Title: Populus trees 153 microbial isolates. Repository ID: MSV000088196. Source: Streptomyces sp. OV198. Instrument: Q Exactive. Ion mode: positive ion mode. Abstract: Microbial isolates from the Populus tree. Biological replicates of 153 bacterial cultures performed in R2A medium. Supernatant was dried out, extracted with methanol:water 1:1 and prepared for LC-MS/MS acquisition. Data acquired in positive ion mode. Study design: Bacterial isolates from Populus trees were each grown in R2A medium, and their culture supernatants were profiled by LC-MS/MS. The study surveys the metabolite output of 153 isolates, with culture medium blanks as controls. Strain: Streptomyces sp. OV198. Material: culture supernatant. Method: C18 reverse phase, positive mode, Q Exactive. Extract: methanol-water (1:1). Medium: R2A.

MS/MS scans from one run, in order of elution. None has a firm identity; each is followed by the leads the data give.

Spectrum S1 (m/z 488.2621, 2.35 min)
116.071 (12, C5H10NO2+), 211.144 (13, C11H19N2O2+), 232.118 (48, C10H18NO5+), 245.113 (24, C10H17N2O5+), 281.186 (11, C15H25N2O3+), 291.171 (12, C16H23N2O3+ (loss of C6H15NO6)), 301.155 (36), 309.181 (37, C16H25N2O4+ (loss of C6H13NO5)), 319.166 (14), 337.176 (47, C17H25N2O5+ (loss of C5H13NO4)), 345.203 (17, C16H29N2O6+ (loss of C6H9NO3)), 355.187 (17, C17H27N2O6+ (loss of C5H11NO3)), 373.197 (11, C17H29N2O7+ (loss of C5H9NO2)), 404.219 (54, C21H30N3O5+ (loss of CH8O4)), 416.218 (11, C22H30N3O5+ (loss of H8O4)), 434.229 (32, C22H32N3O6+ (loss of 3 H2O)), 452.240 (100, C22H34N3O7+ (loss of 2 H2O)), 453.243 (17)
-> C22H38N3O9+; most likely C22H37N3O9 as [M+H]+. No structure assigned. Confidence 0.74.

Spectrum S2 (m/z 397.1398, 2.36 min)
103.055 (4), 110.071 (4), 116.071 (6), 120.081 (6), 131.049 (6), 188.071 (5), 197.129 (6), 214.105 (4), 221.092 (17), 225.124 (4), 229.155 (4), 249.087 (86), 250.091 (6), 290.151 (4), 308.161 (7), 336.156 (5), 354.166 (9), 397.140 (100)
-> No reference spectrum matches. No formula scored well. Small ions: 116.071 C5H10NO2+.

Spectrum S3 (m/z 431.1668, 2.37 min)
102.055 (36, C4H8NO2+), 116.071 (12, C5H10NO2+), 132.102 (13, C6H14NO2+), 172.061 (18, C7H10NO4+), 197.129 (14, C10H17N2O2+), 222.113 (15, C12H16NO3+), 238.108 (41, C12H16NO4+ (loss of C6H11NO6)), 243.134 (40, C11H19N2O4+ (loss of C7H8O6)), 246.077 (11), 256.118 (43, C12H18NO5+ (loss of C6H9NO5)), 267.134 (26, C13H19N2O4+ (loss of C5H8O6)), 268.118 (43, C13H18NO5+ (loss of C5H9NO5)), 284.113 (40, C13H18NO6+ (loss of C5H9NO4)), 300.072 (16, C12H14NO8+ (loss of C6H13NO2)), 339.155 (30, C16H23N2O6+ (loss of C2H4O4)), 367.150 (100, C17H23N2O7+ (loss of CH2O2 + H2O)), 384.213 (20), 385.161 (56, C17H25N2O8+ (loss of CH2O2))
-> C18H27N2O10+; most likely C18H26N2O10 as [M+H]+. No structure assigned. This scan alone may not settle the call. Confidence 0.73.

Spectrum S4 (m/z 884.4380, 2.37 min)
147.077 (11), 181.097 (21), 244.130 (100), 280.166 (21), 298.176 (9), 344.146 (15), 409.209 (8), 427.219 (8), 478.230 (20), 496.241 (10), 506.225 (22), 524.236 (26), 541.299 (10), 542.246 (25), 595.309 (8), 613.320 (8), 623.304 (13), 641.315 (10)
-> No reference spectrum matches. No formula scored well. Small ions: 147.077 C5H11N2O3+.

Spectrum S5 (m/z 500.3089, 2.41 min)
129.102 (4, C6H13N2O+), 132.066 (34, C5H10NO3+), 143.118 (5, C7H15N2O+), 171.149 (28, C9H19N2O+), 199.144 (34, C10H19N2O2+), 256.166 (100, C12H22N3O3+), 257.170 (7), 267.207 (6, C15H27N2O2+), 270.181 (12, C13H24N3O3+), 341.255 (41, C17H33N4O3+ (loss of C6H9NO4)), 342.258 (4), 369.250 (9, C18H33N4O4+ (loss of C5H9NO3)), 385.256 (17, C19H35N3O5+•), 386.260 (7)
-> Best ion formula, uncertain: C23H42N5O7+. Confidence 0.64.

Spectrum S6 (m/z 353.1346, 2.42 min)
110.071 (10), 116.071 (21, C5H10NO2+), 120.081 (19), 129.102 (10, C6H13N2O+), 140.071 (13, C7H10NO2+), 159.113 (10, C7H15N2O2+ (loss of C9H6O5)), 166.087 (12, C9H12NO2+ (loss of C7H9NO5)), 175.087 (100, C10H11N2O+ (loss of C6H10O6)), 189.103 (10, C11H13N2O+ (loss of C5H8O6)), 209.165 (13), 219.077 (12, C11H11N2O3+ (loss of C5H10O4)), 222.040 (31, C10H8NO5+ (loss of C6H13NO2)), 291.134 (64, C15H19N2O4+ (loss of CH2O3)), 292.138 (8), 307.129 (10, C15H19N2O5+ (loss of CH2O2)), 309.145 (97, C15H21N2O5+ (loss of CO2)), 335.124 (27, C16H19N2O6+ (loss of H2O)), 353.135 (21, C16H21N2O7+ precursor)
-> Tentatively Cc1cc2nc(C(=O)O)c(=O)n(CC(O)C(O)C(O)CO)c2cc1C (C16H20N2O7, [M+H]+). Class: Diazanaphthalenes. Confidence 0.66.
Chance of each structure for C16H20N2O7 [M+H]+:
- 66% Cc1cc2nc(C(=O)O)c(=O)n(CC(O)C(O)C(O)CO)c2cc1C
- 34% something else

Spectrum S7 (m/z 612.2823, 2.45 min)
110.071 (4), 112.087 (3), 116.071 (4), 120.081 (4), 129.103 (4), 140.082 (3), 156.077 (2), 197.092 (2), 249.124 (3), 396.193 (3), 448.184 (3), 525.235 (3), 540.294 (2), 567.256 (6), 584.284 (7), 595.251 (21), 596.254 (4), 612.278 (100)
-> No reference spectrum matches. No formula scored well. Small ions: 156.077 C6H10N3O2+, 140.082 C6H10N3O+, 129.103 C6H13N2O+, 116.071 C5H10NO2+, 112.087 C5H10N3+, 110.071 C5H8N3+.

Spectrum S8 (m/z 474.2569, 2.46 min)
103.039 (5, C4H7O3+), 116.071 (10, C5H10NO2+), 129.102 (5, C6H13N2O+), 133.086 (5, C6H13O3+), 145.061 (5, C5H9N2O3+), 173.056 (10, C6H9N2O4+), 189.124 (50, C8H17N2O3+), 199.181 (7, C11H23N2O+), 227.176 (10, C12H23N2O2+), 240.135 (9, C11H18N3O3+), 241.119 (24, C11H17N2O4+), 258.145 (73, C11H20N3O4+), 259.148 (4), 286.140 (100, C12H20N3O5+ (loss of C8H16N2O3)), 287.144 (10), 353.219 (6, C17H29N4O4+ (loss of C3H7NO4)), 371.229 (25, C17H31N4O5+ (loss of C3H5NO3)), 399.224 (6, C18H31N4O6+ (loss of C2H5NO2))
-> C20H36N5O8+; most likely C20H35N5O8 as [M+H]+. No structure assigned. Confidence 0.88.

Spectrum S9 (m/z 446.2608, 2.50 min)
103.039 (100, C4H7O3+), 110.072 (17, C5H8N3+), 116.071 (35, C5H10NO2+), 120.081 (18), 129.102 (20, C6H13N2O+), 133.086 (70, C6H13O3+), 147.065 (20, C6H11O4+), 156.077 (16, C6H10N3O2+), 175.097 (16, C8H15O4+), 242.066 (18, C10H12NO6+), 268.118 (22, C13H18NO5+ (loss of C6H18N4O2)), 270.134 (37, C13H20NO5+ (loss of C6H16N4O2)), 298.129 (19, C14H20NO6+ (loss of C5H16N4O)), 316.140 (22, C14H22NO7+ (loss of C5H14N4)), 381.166 (34), 382.169 (26), 384.225 (38, C17H30N5O5+ (loss of C2H6O2)), 399.232 (20)
-> Best ion formula, uncertain: C19H36N5O7+. This scan alone may not settle the call. Confidence 0.80.

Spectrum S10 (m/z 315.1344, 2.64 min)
131.049 (3, C9H7O+ (loss of C8H12N2O3)), 132.102 (7), 138.055 (5, C7H8NO2+ (loss of C10H11NO2)), 139.039 (5, C7H7O3+ (loss of C10H12N2O)), 156.066 (5, C7H10NO3+ (loss of C10H9NO)), 167.082 (11, C8H11N2O2+ (loss of C9H8O2)), 180.102 (3, C10H14NO2+ (loss of C7H5NO2)), 184.061 (60, C8H10NO4+ (loss of C9H9N)), 185.064 (3), 235.060 (7), 252.123 (21), 269.129 (5, C16H17N2O2+ (loss of CH2O2)), 269.150 (34), 270.134 (4), 270.153 (3), 297.124 (7, C17H17N2O3+ (loss of H2O)), 298.130 (3), 315.134 (100, C17H19N2O4+ precursor)
-> Best ion formula, uncertain: C17H19N2O4+. Confidence 0.72.

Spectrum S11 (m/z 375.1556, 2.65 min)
102.055 (5, C4H8NO2+), 116.071 (4, C5H10NO2+), 132.102 (5, C6H14NO2+), 148.061 (4, C5H10NO4+), 197.129 (5, C10H17N2O2+ (loss of C9H6O4)), 199.180 (4), 200.128 (5, C10H18NO3+ (loss of C9H5NO3)), 215.139 (27), 216.143 (6), 243.068 (3, C17H9NO+•), 243.134 (25, C11H19N2O4+ (loss of C8H4O2)), 244.138 (6), 261.087 (6, C13H13N2O4+ (loss of C6H10O2)), 312.160 (3), 315.171 (9), 339.171 (3), 357.146 (4, C19H21N2O5+ (loss of H2O)), 375.156 (100, C19H23N2O6+ precursor)
-> C19H23N2O6+; most likely C19H22N2O6 as [M+H]+. No structure assigned. This scan alone may not settle the call. Confidence 0.71.

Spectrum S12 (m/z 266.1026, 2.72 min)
101.023 (11, C4H5O3+ (*C(=O)CCC(=O)O)), 120.081 (100), 166.086 (36, C9H12NO2+ (*NC(Cc1ccccc1)C(=O)O)), 202.086 (45, C12H12NO2+ (loss of CH2O2 + H2O)), 220.097 (14, C12H14NO3+ (loss of CH2O2)), 230.081 (7, C13H12NO3+ (loss of 2 H2O)), 248.092 (10, C13H14NO4+ (loss of H2O))
-> Likely N-succinyl-phenylalanine, O=C(O)CCC(=O)NC(Cc1ccccc1)C(=O)O (C13H15NO5, [M+H]+). Class: Carboxylic acids and derivatives. Confidence 0.74.
Chance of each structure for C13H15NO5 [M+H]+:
- 74% N-succinyl-phenylalanine, O=C(O)CCC(=O)NC(Cc1ccccc1)C(=O)O
- 26% something else

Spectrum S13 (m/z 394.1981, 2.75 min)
120.081 (30), 166.086 (37, C9H12NO2+), 183.113 (23, C9H15N2O2+), 195.149 (4, C11H19N2O+ (loss of C8H9NO5)), 201.124 (41, C9H17N2O3+ (loss of C10H11NO3)), 223.145 (5, C12H19N2O2+ (loss of C7H9NO4)), 229.119 (48, C10H17N2O4+ (loss of C9H11NO2)), 235.108 (24, C12H15N2O3+ (loss of C7H13NO3)), 246.076 (7, C13H12NO4+ (loss of C6H16N2O2)), 263.103 (10, C13H15N2O4+ (loss of C6H13NO2)), 281.113 (100, C13H17N2O5+ (loss of C6H11NO)), 282.117 (10), 394.198 (5, C19H28N3O6+ precursor)
-> Tentatively Leu-Asp-Phe, CC(C)CC(N)C(=O)NC(CC(=O)O)C(=O)NC(Cc1ccccc1)C(=O)O or a related isomer (C19H27N3O6, [M+H]+). Confidence 0.51.

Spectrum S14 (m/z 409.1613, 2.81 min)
116.071 (17, C5H10NO2+), 120.081 (73), 132.102 (18, C6H14NO2+), 148.061 (20, C5H10NO4+), 152.071 (24, C8H10NO2+), 180.066 (37, C9H10NO3+), 188.071 (15, C11H10NO2+), 198.076 (31, C9H12NO4+), 206.081 (24, C11H12NO3+), 216.102 (100, C13H14NO2+ (loss of C6H11NO6)), 234.113 (25, C13H16NO3+ (loss of C6H9NO5)), 244.082 (54, C10H14NO6+ (loss of C9H11NO2)), 244.097 (31, C14H14NO3+ (loss of C5H11NO5)), 250.072 (21, C12H12NO5+ (loss of C7H13NO3)), 262.108 (62, C14H16NO4+ (loss of C5H9NO4)), 278.067 (20, C13H12NO6+ (loss of C6H13NO2)), 391.060 (16), 409.161 (26, C19H25N2O8+ precursor)
-> Tentatively O=C(O)CCCC(=O)NC(CCC(=O)O)C(=O)NC(Cc1ccccc1)C(=O)O or a related isomer (C19H24N2O8, [M+H]+). Class: Carboxylic acids and derivatives. Confidence 0.52.
Chance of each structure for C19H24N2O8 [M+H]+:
- 33% O=C(O)CCCC(=O)NC(CCC(=O)O)C(=O)NC(Cc1ccccc1)C(=O)O
- 67% something else

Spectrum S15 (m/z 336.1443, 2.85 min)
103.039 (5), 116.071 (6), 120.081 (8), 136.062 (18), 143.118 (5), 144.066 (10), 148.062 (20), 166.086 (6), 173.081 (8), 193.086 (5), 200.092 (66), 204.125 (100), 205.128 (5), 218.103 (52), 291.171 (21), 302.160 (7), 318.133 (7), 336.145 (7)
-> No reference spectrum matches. No formula scored well. Small ions: 148.062 C6H6N5+, 144.066 C6H10NO3+, 143.118 C7H15N2O+, 136.062 C5H6N5+, 116.071 C5H10NO2+.

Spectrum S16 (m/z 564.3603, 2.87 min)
110.071 (7), 116.071 (11), 120.081 (12), 129.102 (8), 131.070 (5, C6H11O3+), 133.086 (100, C6H13O3+ (*CCOCCOCCO)), 166.086 (6, C9H12NO2+), 175.097 (5, C8H15O4+), 177.112 (24, C8H17O4+ (*CCOCCOCCOCCO)), 229.155 (5), 328.194 (6), 480.185 (5), 510.195 (4), 547.332 (4, C24H51O13+ (loss of NH3))
-> Likely dodecaethylene glycol, OCCOCCOCCOCCOCCOCCOCCOCCOCCOCCOCCOCCO (C24H50O13, [M+NH4]+). Class: Organooxygen compounds. Confidence 0.83.
Chance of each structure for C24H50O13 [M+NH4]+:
- 83% dodecaethylene glycol, OCCOCCOCCOCCOCCOCCOCCOCCOCCOCCOCCOCCO
- 17% something else

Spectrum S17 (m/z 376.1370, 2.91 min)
259.072 (8), 262.105 (100, C12H17NNaO4+ (loss of C5H6O3)), 263.109 (7), 376.137 (96, C17H23NNaO7+ precursor)
-> Best ion formula, uncertain: C17H23NNaO7+. Confidence 0.67.

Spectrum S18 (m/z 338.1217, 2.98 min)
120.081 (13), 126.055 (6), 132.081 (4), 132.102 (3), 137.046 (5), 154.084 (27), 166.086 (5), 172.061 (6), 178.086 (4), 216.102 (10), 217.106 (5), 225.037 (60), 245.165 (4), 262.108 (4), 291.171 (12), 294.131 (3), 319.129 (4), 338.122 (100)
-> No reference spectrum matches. Tentative formulas, best first: C14H21NNaO7+ 0.11. Small ions: 137.046 C5H5N4O+, 132.081 C9H10N+, 126.055 C6H8NO2+.

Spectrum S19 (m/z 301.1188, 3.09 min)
100.039 (1, C4H6NO2+), 102.091 (1), 116.071 (2, C5H10NO2+ (loss of C11H7NO2)), 120.081 (1), 130.065 (3, C9H8N+ (loss of C7H9NO4)), 172.006 (2), 176.071 (4, C10H10NO2+ (loss of C6H7NO2)), 188.069 (1), 201.124 (4), 204.066 (8, C11H10NO3+ (loss of C5H7NO)), 210.113 (2), 212.129 (3), 227.118 (28, C14H15N2O+ (loss of C2H2O3)), 228.123 (4), 255.113 (21, C15H15N2O2+ (loss of CH2O2)), 256.118 (7), 273.124 (1, C15H17N2O3+ (loss of CO)), 301.118 (100, C16H17N2O4+ precursor)
-> C16H17N2O4+; most likely C16H16N2O4 as [M+H]+. No structure assigned. Confidence 0.83.

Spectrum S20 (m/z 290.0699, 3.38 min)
100.039 (8, C4H6NO2+ (loss of C7H10O4S)), 104.053 (14, C4H10NS+ (loss of C7H6O6)), 113.023 (17, C5H5O3+ (loss of C6H11NO3S)), 114.055 (11, C5H8NO2+ (loss of C6H8O4S)), 131.016 (19, C5H7O2S+ (loss of C6H9NO4)), 133.032 (31, C5H9O2S+ (loss of C6H7NO4)), 134.060 (7, C8H8NO+ (loss of C3H8O5S)), 142.050 (9, C6H8NO3+ (loss of C5H8O3S)), 150.059 (22, C5H12NO2S+ (loss of C6H4O4)), 152.071 (8, C8H10NO2+ (loss of C3H6O4S)), 178.050 (8, C9H8NO3+ (loss of C2H8O3S)), 180.066 (8, C9H10NO3+ (loss of C2H6O3S)), 196.061 (100, C9H10NO4+ (loss of C2H6O2S)), 216.051 (13, C8H10NO6+ (loss of C3H6S)), 224.056 (9, C10H10NO5+ (loss of CH6OS)), 226.054 (6, C10H12NO3S+ (loss of CH2O2 + H2O)), 244.064 (28, C10H14NO4S+ (loss of CH2O2)), 290.069 (8, C11H16NO6S+ precursor)
-> C11H16NO6S+; most likely C11H15NO6S as [M+H]+. No structure assigned. Confidence 0.88.

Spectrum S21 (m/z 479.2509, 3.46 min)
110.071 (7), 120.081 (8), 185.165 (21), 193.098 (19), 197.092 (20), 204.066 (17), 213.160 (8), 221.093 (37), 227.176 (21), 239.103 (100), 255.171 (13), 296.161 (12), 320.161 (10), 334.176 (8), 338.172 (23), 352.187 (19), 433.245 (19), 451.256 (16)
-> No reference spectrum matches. Tentative formulas, best first: C23H35N4O7+ 0.29. Mass differences fit CO to 451.256, CH2O2 to 433.245. Small ions: 110.071 C5H8N3+.

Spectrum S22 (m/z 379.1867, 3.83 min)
114.055 (5, C5H8NO2+), 120.081 (14), 133.032 (9), 166.087 (4, C9H12NO2+), 168.102 (72, C9H14NO2+), 186.112 (4, C9H16NO3+ (loss of C10H11NO3)), 214.108 (71, C10H16NO4+ (loss of C9H11NO2)), 215.111 (4), 216.102 (100, C13H14NO2+ (loss of C6H13NO4)), 217.106 (9), 224.107 (5), 244.097 (29, C14H14NO3+ (loss of C5H13NO3)), 262.108 (80, C14H16NO4+ (loss of C5H11NO2)), 263.111 (7), 288.106 (10), 300.106 (8), 314.121 (4), 318.116 (9)
-> C19H27N2O6+; most likely C19H26N2O6 as [M+H]+. No structure assigned. Class: Carboxylic acids and derivatives. Confidence 0.86.

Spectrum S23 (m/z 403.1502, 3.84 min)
120.081 (4), 166.086 (23, C9H12NO2+), 210.076 (100, C10H12NO4+ (loss of C10H11NO3)), 211.080 (6), 357.145 (5, C19H21N2O5+ (loss of CH2O2)), 359.161 (11, C19H23N2O5+ (loss of CO2))
-> C20H23N2O7+; most likely C20H22N2O7 as [M+H]+. No structure assigned. Class: Carboxylic acids and derivatives. Confidence 0.89.

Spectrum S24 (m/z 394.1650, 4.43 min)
103.039 (11, C4H7O3+), 168.081 (6, C12H10N+), 258.128 (8, C19H16N+ (loss of C4H8O5)), 288.139 (19, C20H18NO+ (loss of C3H6O4)), 292.133 (28, C19H18NO2+ (loss of C4H6O3)), 304.134 (100, C20H18NO2+ (loss of C3H6O3)), 305.137 (13), 316.134 (90, C21H18NO2+ (loss of C2H6O3)), 317.137 (12), 330.149 (38, C22H20NO2+ (loss of CH2O2 + H2O)), 332.128 (8, C21H18NO3+ (loss of C2H6O2)), 334.144 (77, C21H20NO3+ (loss of C2H4O2)), 335.147 (10), 346.144 (7, C22H20NO3+ (loss of CH4O2)), 348.160 (16, C22H22NO3+ (loss of CH2O2)), 358.144 (20, C23H20NO3+ (loss of 2 H2O)), 376.155 (11, C23H22NO4+ (loss of H2O)), 394.165 (32, C23H24NO5+ precursor)
-> C23H24NO5+; most likely C23H23NO5 as [M+H]+. No structure assigned. Confidence 0.73.

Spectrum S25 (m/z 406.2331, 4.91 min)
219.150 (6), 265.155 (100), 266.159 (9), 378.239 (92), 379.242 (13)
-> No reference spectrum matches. Tentative formulas, best first: C21H32N3O5+ 0.54. If right, neutral C21H31N3O5, [M+H]+. If C21H32N3O5+: main product ions: 378.239 C20H32N3O4+, 265.155 C14H21N2O3+, 219.150 C13H19N2O+. Mass differences fit CO to 378.239.
